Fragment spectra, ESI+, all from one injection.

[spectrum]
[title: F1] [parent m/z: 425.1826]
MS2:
81.0345=1.00 C5H5O+
97.0656=0.28 C6H9O+
99.0450=0.28 C5H7O2+
109.0655=0.35 C7H9O+
121.0657=0.29 C8H9O+
141.0552=0.75 C7H9O3+
177.0057=0.41
215.1080=0.26 C14H15O2+
269.1181=0.29
273.1124=0.30 C16H17O4+
315.1241=0.27 C18H19O5+
329.1390=0.29 C19H21O5+ (C2H8O4 lost)
407.1745=0.36 C21H27O8+ (H2O lost)
408.2330=0.85
Result: Tentative composition C21H29O9+. (p = 0.79). RT 6.5 min.

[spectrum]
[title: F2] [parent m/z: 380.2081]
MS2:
72.0818=0.11
120.0811=0.19
173.1301=0.12
180.1024=0.17 C10H14NO2+
201.0909=0.12 C13H13O2+
215.1076=0.14 C14H15O2+
243.1026=0.12
321.1432=0.11
347.1601=0.17
349.1406=0.22
362.1237=0.17
362.1612=0.15
363.1514=0.16
380.2066=1.00 C20H30NO6+ precursor
Result: Tentative composition C20H30NO6+. (p = 0.57). RT 4.8 min.

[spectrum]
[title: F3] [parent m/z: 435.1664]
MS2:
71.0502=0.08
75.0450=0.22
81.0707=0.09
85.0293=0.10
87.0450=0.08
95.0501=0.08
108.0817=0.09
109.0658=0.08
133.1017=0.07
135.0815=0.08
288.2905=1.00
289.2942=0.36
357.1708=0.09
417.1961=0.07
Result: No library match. No formula scored well. By mass alone: 135.0815 C9H11O+, 109.0658 C7H9O+, 108.0817 C7H10N+, 95.0501 C6H7O+, 87.0450 C4H7O2+, 85.0293 C4H5O2+, 81.0707 C6H9+, 75.0450 C3H7O2+, 71.0502 C4H7O+. RT 7.9 min.

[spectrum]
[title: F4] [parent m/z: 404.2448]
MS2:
97.0655=0.05 C6H9O+
135.0807=0.05 C9H11O+
136.0627=0.06
137.0601=0.05 C8H9O2+
163.0762=0.05 C10H11O2+
201.0914=0.05 C13H13O2+
211.1123=0.05 C15H15O+
299.1289=0.05
345.1395=0.05
359.1523=0.05
373.1389=0.07
386.2360=0.15 C23H32NO4+ (H2O lost)
387.1481=0.06
404.2482=1.00 C23H34NO5+ precursor
Result: Tentative composition C23H34NO5+. (p = 0.81). RT 5.2 min.
Possible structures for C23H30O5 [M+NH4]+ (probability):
Epoxideoxycorticosterone acetate, CC(=O)OCC(=O)C12OC1CC1C3CCC4=CC(=O)CCC4(C)C3CCC12C (0.14)
CC12CCC(=O)C=C1CCC1C2CCC2(C)C1CCC21CC(C(=O)O)C(=O)O1 (0.04)
something else (0.82)

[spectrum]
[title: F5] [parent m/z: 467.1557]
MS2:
93.0708=0.67 C7H9+
95.0501=0.95 C6H7O+
98.0609=0.63
109.0659=0.73 C7H9O+
135.0809=0.73 C9H11O+
137.0605=0.79 C8H9O2+
239.1079=0.65 C16H15O2+
241.1213=0.93
269.1159=0.79
343.1197=0.70 C19H19O6+
389.1257=0.73 C20H21O8+ (C2H6O3 lost)
417.1639=1.00
449.1432=0.69 C22H25O10+ (H2O lost)
449.1905=0.73
Result: Tentative composition C22H27O11+. (p = 0.72). RT 5.4 min.
Possible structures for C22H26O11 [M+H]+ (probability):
CC(=O)OC1C(=O)OC2CC3C(C)=CC(=O)C(O)C3(C)C3C4(O)OCC23C1(O)C1(CO1)C4O (0.19)
something else (0.81)

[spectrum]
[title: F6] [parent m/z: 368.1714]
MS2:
119.0866=0.40 C9H11+
173.0973=0.38 C12H13O+
217.0875=0.37 C13H13O3+
290.1049=0.55 C15H16NO5+ (C3H10O2 lost)
304.1206=0.39 C16H18NO5+ (C2H8O2 lost)
318.1349=0.49 C17H20NO5+ (CH6O2 lost)
322.1296=0.42 C16H20NO6+ (C2H6O lost)
335.1256=0.57
337.1411=0.54
349.1402=0.54
350.1220=1.00
350.1649=0.58
351.1579=0.52
368.1739=0.85 C18H26NO7+ precursor
Result: Tentative composition C18H26NO7+. Another ion of the same compound would help confirm this. (p = 0.50). RT 4.3 min.

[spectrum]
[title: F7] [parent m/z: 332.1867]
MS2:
109.0652=0.04 C7H9O+
124.1125=0.05
143.0861=0.04 C11H11+
173.0968=0.04 C12H13O+
199.1115=0.04 C14H15O+
213.0913=0.04 C14H13O2+
273.1206=0.05
287.1325=0.05
301.1185=0.06
314.1476=0.04
314.2078=0.04
315.0944=0.06
315.1287=0.05
332.1866=1.00 C19H26NO4+ precursor
Result: Tentative composition C19H26NO4+. (p = 0.72). RT 4.5 min.

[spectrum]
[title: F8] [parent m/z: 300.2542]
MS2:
81.0707=0.07 C6H9+
95.0863=0.18 C7H11+
97.1020=0.12 C7H13+
100.1129=0.54 C6H14N+
114.1284=0.52 C7H16N+
123.0811=0.09
140.1074=0.31 C8H14NO+
154.1232=0.13 C9H16NO+
172.1337=1.00 C9H18NO2+
173.1370=0.07
186.1494=0.36 C10H20NO2+
241.1244=0.07
255.1393=0.07
300.2552=0.09 C17H34NO3+ precursor
Result: Tentative composition C17H34NO3+. (p = 0.82). RT 7.6 min.

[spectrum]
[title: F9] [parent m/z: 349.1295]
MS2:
173.0967=0.61 C12H13O+
215.1081=0.55 C14H15O2+
229.0862=0.53 C14H13O3+
229.1226=0.88 C15H17O2+
243.1386=0.64 C16H19O2+
257.1177=0.53 C16H17O3+ (C2H4O4 lost)
257.1547=0.53
271.1342=0.71 C17H19O3+ (CH2O4 lost)
285.1498=0.73
289.1444=0.74
303.1599=0.96
331.1548=1.00
331.1915=0.54
349.1299=0.80 C18H21O7+ precursor
Result: Tentative composition C18H21O7+. (p = 0.75). RT 7.2 min.

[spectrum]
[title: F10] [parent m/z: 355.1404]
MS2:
80.0505=0.25
88.0403=1.00
95.0865=0.42 C7H11+
119.0861=0.24 C9H11+
161.0964=0.22 C11H13O+
166.0869=0.18
175.1122=0.24 C12H15O+
202.1230=0.26
203.1073=0.30 C13H15O2+
217.0869=0.19 C13H13O3+
262.1445=0.23
277.1080=0.18 C15H17O5+ (C2H6O3 lost)
294.1705=0.67
295.1756=0.23
Result: Likely formula C17H22O8 ([M+H]+, ion C17H23O8+). (p = 0.94). RT 5.9 min.

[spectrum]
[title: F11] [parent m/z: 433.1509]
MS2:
81.0708=0.55 C6H9+
83.0501=0.64 C5H7O+
95.0500=0.71 C6H7O+
105.0706=0.50 C8H9+
107.0864=0.59 C8H11+
109.0655=0.70 C7H9O+
119.0865=0.76 C9H11+
121.0655=0.48 C8H9O+
135.0807=0.50 C9H11O+
161.0602=0.49 C10H9O2+
415.1378=0.47 C22H23O8+ (H2O lost)
415.1828=0.57
415.2985=0.58
433.1517=1.00 C22H25O9+ precursor
Result: Tentative composition C22H25O9+. (p = 0.88). RT 5.6 min.

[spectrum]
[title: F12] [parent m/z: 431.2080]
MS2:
81.0708=0.65 C6H9+
83.0502=0.82 C5H7O+
93.0708=0.68 C7H9+
95.0500=0.64 C6H7O+
95.0863=0.68 C7H11+
107.0865=0.58 C8H11+
109.0656=0.81 C7H9O+
109.1017=0.59 C8H13+
119.0862=0.74 C9H11+
121.1017=0.72
145.1016=0.58 C11H13+
353.1758=0.58 C22H25O4+ (C2H6O3 lost)
413.1979=0.63 C24H29O6+ (H2O lost)
431.2096=1.00 C24H31O7+ precursor
Result: Likely formula C24H30O7 ([M+H]+, ion C24H31O7+). (p = 0.83). RT 8.4 min.

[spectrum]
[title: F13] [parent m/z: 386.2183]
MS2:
85.0657=0.31 C5H9O+
86.0973=0.20 C5H12N+
88.0402=1.00 C3H6NO2+
93.0707=0.21 C7H9+
95.0499=0.23 C6H7O+
95.0863=0.43 C7H11+
119.0863=0.20 C9H11+
121.1016=0.20
123.0810=0.27
147.0811=0.21 C10H11O+
175.1120=0.31 C12H15O+
203.1078=0.40 C13H15O2+
351.1443=0.24
354.1914=0.57 C18H28NO6+ (CH4O lost)
Result: Tentative composition C19H32NO7+. (p = 0.63). RT 5.2 min.

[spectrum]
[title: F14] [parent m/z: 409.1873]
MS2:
83.0502=0.81 C5H7O+
107.0862=0.88 C8H11+
123.0809=0.90
157.1015=0.84 C12H13+
159.0811=0.81 C11H11O+
187.1118=0.79 C13H15O+
215.1071=0.87 C14H15O2+
243.1028=0.88 C15H15O3+
257.1177=0.82 C16H17O3+
271.1338=0.82 C17H19O3+
303.1244=0.80 C17H19O5+
313.1444=1.00 C19H21O4+ (C2H8O4 lost)
331.1532=0.80 C19H23O5+ (C2H6O3 lost)
391.1796=0.85 C21H27O7+ (H2O lost)
Result: Tentative composition C21H29O8+. (p = 0.88). RT 7.3 min.

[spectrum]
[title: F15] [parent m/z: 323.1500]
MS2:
81.0708=0.75 C6H9+
107.0863=0.76 C8H11+
109.0656=0.87 C7H9O+
123.0812=0.77
133.1018=0.68
161.0966=0.69 C11H13O+
175.1123=0.68 C12H15O+
203.1072=0.84 C13H15O2+
217.1232=0.79 C14H17O2+
231.1019=0.70 C14H15O3+ (C3H8O3 lost)
245.1178=0.83 C15H17O3+ (C2H6O3 lost)
263.1290=0.73 C15H19O4+ (C2H4O2 lost)
290.2125=0.99
323.1488=1.00 C17H23O6+ precursor
Result: Likely formula C17H22O6 ([M+H]+, ion C17H23O6+). (p = 0.90). RT 8.3 min.

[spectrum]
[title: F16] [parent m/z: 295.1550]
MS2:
119.0862=0.68 C9H11+
133.1015=0.55
161.0966=0.85 C11H13O+
175.0763=0.72 C11H11O2+
189.0917=0.88 C12H13O2+
203.1068=0.58 C13H15O2+ (C3H8O3 lost)
217.0867=0.74 C13H13O3+ (C3H10O2 lost)
217.1225=0.74 C14H17O2+ (C2H6O3 lost)
231.1384=0.53 C15H19O2+ (CH2O2 + H2O lost)
235.0953=0.75
235.1317=0.63
249.1485=0.57 C15H21O3+ (CH2O2 lost)
277.1452=0.64 C16H21O4+ (H2O lost)
295.1569=1.00 C16H23O5+ precursor
Result: Likely formula C16H22O5 ([M+H]+, ion C16H23O5+). (p = 0.85). RT 7.0 min.

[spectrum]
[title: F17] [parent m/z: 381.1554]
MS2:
109.0655=0.40 C7H9O+
138.0555=0.71
243.1002=0.37
257.1165=0.41
271.1346=0.36 C17H19O3+
285.1139=0.38 C17H17O4+ (C2H8O4 lost)
303.1266=0.54
304.1159=0.46 C13H20O8+•
331.1248=0.42
337.1772=0.40
349.1393=0.64
363.1499=1.00
364.1358=0.47
381.1588=0.71 C19H25O8+ precursor
Result: Likely formula C19H24O8 ([M+H]+, ion C19H25O8+). (p = 0.76). RT 5.5 min.

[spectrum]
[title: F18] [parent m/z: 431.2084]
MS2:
69.0346=0.67 C4H5O+
81.0708=0.81 C6H9+
93.0707=0.62 C7H9+
95.0865=0.97 C7H11+
107.0863=1.00 C8H11+
109.0655=0.81 C7H9O+
119.0862=0.72 C9H11+
121.0653=0.67 C8H9O+
121.1018=0.75
123.0810=0.68
147.0812=0.66 C10H11O+
173.0968=0.65 C12H13O+
413.1971=0.65 C24H29O6+ (H2O lost)
431.2119=0.73 C24H31O7+ precursor
Result: Likely formula C24H30O7 ([M+H]+, ion C24H31O7+). (p = 0.71). RT 7.9 min.

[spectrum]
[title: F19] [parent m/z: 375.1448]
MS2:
79.0551=0.22 C6H7+
81.0710=0.31 C6H9+
109.0654=0.34 C7H9O+
135.0811=0.28 C9H11O+
141.0915=0.36 C8H13O2+
223.1131=0.22 C16H15O+
227.1080=0.28 C15H15O2+
241.1231=0.26 C16H17O2+
269.1186=0.27 C17H17O3+
283.1360=0.23 C18H19O3+ (C2H4O4 lost)
315.1265=0.29
329.1417=0.33 C19H21O5+ (CH2O2 lost)
343.0921=1.00
357.1380=0.22
Result: Tentative composition C20H23O7+. (p = 0.85). RT 5.4 min.
Possible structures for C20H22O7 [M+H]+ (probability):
Saudin, CC1C(=O)OC23CCC4(C)C(=O)OCC45OC(c4ccoc4)(CC1C25C)O3 (0.13)
something else (0.87)

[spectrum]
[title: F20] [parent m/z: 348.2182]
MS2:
83.0500=0.06 C5H7O+
157.1018=0.07 C12H13+
171.1172=0.07 C13H15+
215.1065=0.07 C14H15O2+
243.0997=0.08
243.1361=0.06
257.1186=0.06
271.1015=0.06
303.1262=0.09
316.1213=0.07
316.1948=0.06
317.1137=0.16
331.1244=0.08
348.2188=1.00 C20H30NO4+ precursor
Result: Tentative composition C20H30NO4+. (p = 0.82). RT 5.3 min.

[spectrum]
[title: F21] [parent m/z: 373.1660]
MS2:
81.0710=0.52 C6H9+
83.0503=0.37 C5H7O+
95.0864=0.52 C7H11+
107.0864=0.44 C8H11+
109.0656=0.51 C7H9O+
135.0810=0.39 C9H11O+
225.1286=0.37 C16H17O+
253.1242=0.43 C17H17O2+
267.1403=0.45 C18H19O2+
285.1506=0.39 C18H21O3+ (C3H4O3 lost)
313.1473=0.44
327.1608=0.60 C20H23O4+ (CH2O2 lost)
355.1567=0.50 C21H23O5+ (H2O lost)
373.1680=1.00 C21H25O6+ precursor
Result: Likely formula C21H24O6 ([M+H]+, ion C21H25O6+). (p = 0.71). RT 6.4 min.

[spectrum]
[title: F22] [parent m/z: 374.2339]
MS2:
69.0345=0.04 C4H5O+
83.0501=0.04 C5H7O+
93.0707=0.05 C7H9+
95.0499=0.04 C6H7O+
107.0865=0.04 C8H11+
109.0656=0.04 C7H9O+
174.1137=0.05 C8H16NO3+
213.0922=0.04 C14H13O2+
223.1129=0.04
269.1185=0.04
329.1402=0.05
343.0891=0.07
357.1374=0.06
374.2342=1.00 C22H32NO4+ precursor
Result: Tentative composition C22H32NO4+. (p = 0.66). RT 5.4 min.

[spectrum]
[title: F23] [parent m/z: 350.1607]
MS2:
119.0859=0.29 C9H11+
145.1015=0.27 C11H13+
157.1011=0.28 C12H13+
173.0965=0.30 C12H13O+
215.1070=0.31 C14H15O2+
227.1073=0.30 C15H15O2+
231.1001=0.27
281.1503=0.28
287.1304=0.27 C17H19O4+ (CH5NO2 lost)
305.1420=0.31
319.1286=0.40
332.1517=0.29 C18H22NO5+ (H2O lost)
333.1389=0.44
350.1615=1.00 C18H24NO6+ precursor
Result: Tentative composition C18H24NO6+. (p = 0.57). RT 5.2 min.

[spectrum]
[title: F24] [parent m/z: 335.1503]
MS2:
157.1018=0.29 C12H13+
173.0967=0.31 C12H13O+
187.1126=0.38 C13H15O+
201.0912=0.30 C13H13O2+
215.1068=0.37 C14H15O2+
229.1228=0.48 C15H17O2+
243.1385=0.30 C16H19O2+ (C2H4O4 lost)
257.1198=0.45 C16H17O3+ (C2H6O3 lost)
271.1349=0.40 C17H19O3+ (CH2O2 + H2O lost)
275.1312=0.39
289.1456=0.45 C17H21O4+ (CH2O2 lost)
303.8987=0.66
317.1414=0.55 C18H21O5+ (H2O lost)
335.1507=1.00 C18H23O6+ precursor
Result: Composition C18H23O6+; not identified further. (p = 1.00). RT 6.4 min.

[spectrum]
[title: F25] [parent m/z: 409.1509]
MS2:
81.0708=0.65 C6H9+
83.0501=0.66 C5H7O+
119.0864=0.62 C9H11+
159.0815=0.58 C11H11O+
187.1125=0.60 C13H15O+
229.1238=0.59 C15H17O2+
243.1030=0.57 C15H15O3+
243.1399=0.62 C16H19O2+
271.1334=0.64 C17H19O3+
285.1175=0.60
299.1293=0.67 C18H19O4+
331.1566=1.00 C19H23O5+ (CH2O4 lost)
345.1731=0.57
391.1798=0.73
Result: Tentative composition C20H25O9+. (p = 0.57). RT 7.1 min.

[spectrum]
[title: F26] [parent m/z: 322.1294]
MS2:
120.0814=0.38 C8H10N+
145.1014=0.25 C11H13+
173.0965=0.31 C12H13O+
189.0908=0.24 C12H13O2+
217.0847=0.25
231.1031=0.23 C14H15O3+ (C2H5NO3 lost)
244.0967=0.27 C14H14NO3+ (C2H6O3 lost)
276.1250=0.25 C15H18NO4+ (CH2O2 lost)
291.0981=0.22
291.1351=0.38
304.1200=0.43 C16H18NO5+ (H2O lost)
305.1134=0.37
305.1476=0.30
322.1297=1.00 C16H20NO6+ precursor
Result: Tentative composition C16H20NO6+. (p = 0.72). RT 4.5 min.

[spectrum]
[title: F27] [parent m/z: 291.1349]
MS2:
145.1016=0.06 C11H13+
157.1016=0.06 C12H13+
161.0961=0.05 C11H13O+
185.0967=0.06 C13H13O+
199.1127=0.05 C14H15O+ (CH4N2O3 lost)
203.1045=0.06 C8H15N2O4+ (C7H4 lost)
217.1205=0.05
231.1030=0.07 C14H15O3+ (CH4N2O lost)
245.1154=0.08
246.1130=0.08 C14H16NO3+ (CH3NO lost)
259.1072=0.05 C14H15N2O3+ (CH4O lost)
273.1199=0.06
274.1089=0.07 C15H16NO4+ (NH3 lost)
291.1343=1.00 C15H19N2O4+ precursor
Result: Tentative composition C15H19N2O4+. (p = 0.80). RT 5.0 min.

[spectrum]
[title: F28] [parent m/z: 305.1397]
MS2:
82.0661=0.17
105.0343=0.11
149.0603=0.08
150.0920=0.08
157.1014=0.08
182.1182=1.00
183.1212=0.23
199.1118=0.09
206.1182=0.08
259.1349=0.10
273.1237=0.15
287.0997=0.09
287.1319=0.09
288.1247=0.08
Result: Likely formula C17H20O5 ([M+H]+, ion C17H21O5+). RT 5.1 min.

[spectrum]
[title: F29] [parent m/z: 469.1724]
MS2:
83.0502=0.70 C5H7O+
93.0707=0.69 C7H9+
95.0500=0.70 C6H7O+
95.0868=0.65 C7H11+
105.0707=0.78 C8H9+
109.0655=0.69 C7H9O+
125.0604=0.65 C7H9O2+
135.0813=0.75 C9H11O+
213.0920=0.70 C14H13O2+
267.1025=0.69
299.1300=0.66 C18H19O4+
364.1441=0.67
419.1380=0.96 C21H23O9+ (CH6O2 lost)
469.1704=1.00 C22H29O11+ precursor
Result: Tentative composition C22H29O11+. (p = 0.68). RT 5.6 min.

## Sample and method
Listed for the study as a whole: Synechococcus, environmental samples
Instrument: Q Exactive
Method: Pos mode, MS2
Dataset: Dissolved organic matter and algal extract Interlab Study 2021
